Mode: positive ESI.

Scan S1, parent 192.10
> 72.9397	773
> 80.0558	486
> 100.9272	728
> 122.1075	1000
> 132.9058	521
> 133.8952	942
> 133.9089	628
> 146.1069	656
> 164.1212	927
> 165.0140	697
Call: Likely inorganic or metal-containing ion. This scan alone may not settle the call. (p = 0.78). Retention time: 8.4 min.

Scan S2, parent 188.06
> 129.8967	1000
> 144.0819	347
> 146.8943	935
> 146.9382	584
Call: Likely inorganic or metal-containing ion. This scan alone may not settle the call. (p = 0.78). Retention time: 8.4 min.

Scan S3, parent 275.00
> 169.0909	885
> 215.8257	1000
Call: Likely inorganic or metal-containing ion. This scan alone may not settle the call. (p = 0.78). Retention time: 8.4 min.

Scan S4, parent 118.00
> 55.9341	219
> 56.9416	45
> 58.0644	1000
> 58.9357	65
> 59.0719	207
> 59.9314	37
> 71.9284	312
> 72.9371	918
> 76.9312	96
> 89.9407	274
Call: Likely inorganic or metal-containing ion. (p = 0.80). Retention time: 8.4 min.

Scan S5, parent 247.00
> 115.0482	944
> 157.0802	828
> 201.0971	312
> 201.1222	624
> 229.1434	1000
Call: Likely inorganic or metal-containing ion. This scan alone may not settle the call. (p = 0.78). Retention time: 8.4 min.

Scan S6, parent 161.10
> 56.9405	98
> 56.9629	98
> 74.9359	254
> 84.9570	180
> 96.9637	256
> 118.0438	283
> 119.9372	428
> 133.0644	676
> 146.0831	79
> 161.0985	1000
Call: Likely inorganic or metal-containing ion. This scan alone may not settle the call. (p = 0.78). Retention time: 8.4 min.

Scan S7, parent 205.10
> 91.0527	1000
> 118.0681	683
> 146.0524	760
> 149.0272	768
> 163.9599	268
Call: Likely inorganic or metal-containing ion. This scan alone may not settle the call. (p = 0.78). Retention time: 8.4 min.

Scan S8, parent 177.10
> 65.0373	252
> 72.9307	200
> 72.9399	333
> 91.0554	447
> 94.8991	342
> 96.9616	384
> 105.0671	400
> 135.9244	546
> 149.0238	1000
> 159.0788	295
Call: Likely inorganic or metal-containing ion. This scan alone may not settle the call. (p = 0.78). Retention time: 8.4 min.

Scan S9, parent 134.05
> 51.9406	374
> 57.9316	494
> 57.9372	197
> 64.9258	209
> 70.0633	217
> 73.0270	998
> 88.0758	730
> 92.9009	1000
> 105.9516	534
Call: Likely inorganic or metal-containing ion. This scan alone may not settle the call. (p = 0.78). Retention time: 8.4 min.

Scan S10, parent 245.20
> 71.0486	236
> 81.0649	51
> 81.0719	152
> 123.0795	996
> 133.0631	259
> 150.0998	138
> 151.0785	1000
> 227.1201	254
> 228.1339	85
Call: Likely inorganic or metal-containing ion. This scan alone may not settle the call. (p = 0.78). Retention time: 8.4 min.

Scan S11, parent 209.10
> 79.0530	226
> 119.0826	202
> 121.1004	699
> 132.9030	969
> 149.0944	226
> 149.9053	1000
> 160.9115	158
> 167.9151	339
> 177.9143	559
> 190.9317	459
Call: Likely inorganic or metal-containing ion. (p = 0.80). Retention time: 8.4 min.

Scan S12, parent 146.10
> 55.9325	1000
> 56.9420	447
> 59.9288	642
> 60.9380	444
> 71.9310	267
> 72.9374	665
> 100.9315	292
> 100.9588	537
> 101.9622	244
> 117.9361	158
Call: Likely inorganic or metal-containing ion. (p = 0.80). Retention time: 8.4 min.

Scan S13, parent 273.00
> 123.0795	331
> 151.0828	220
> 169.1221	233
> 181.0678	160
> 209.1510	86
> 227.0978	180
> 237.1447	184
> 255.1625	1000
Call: Likely inorganic or metal-containing ion. This scan alone may not settle the call. (p = 0.78). Retention time: 8.4 min.

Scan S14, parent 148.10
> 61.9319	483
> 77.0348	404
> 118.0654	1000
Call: Likely inorganic or metal-containing ion. This scan alone may not settle the call. (p = 0.75). Retention time: 8.4 min.

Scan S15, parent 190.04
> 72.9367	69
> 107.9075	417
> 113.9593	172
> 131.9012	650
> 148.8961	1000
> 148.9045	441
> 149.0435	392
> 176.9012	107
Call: Likely inorganic or metal-containing ion. (p = 0.80). Retention time: 8.4 min.

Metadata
Organism or sample type: Mus musculus
Mass spectrometer: ABI Sciex 5600 TripleTOF
Study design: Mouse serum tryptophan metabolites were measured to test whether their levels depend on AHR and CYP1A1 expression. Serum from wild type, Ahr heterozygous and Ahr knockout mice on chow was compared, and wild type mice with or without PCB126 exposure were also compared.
Genotype: Ahr heterozygous (Ahr+/-)
Treatment: none (chow diet)
Material: serum
Sample: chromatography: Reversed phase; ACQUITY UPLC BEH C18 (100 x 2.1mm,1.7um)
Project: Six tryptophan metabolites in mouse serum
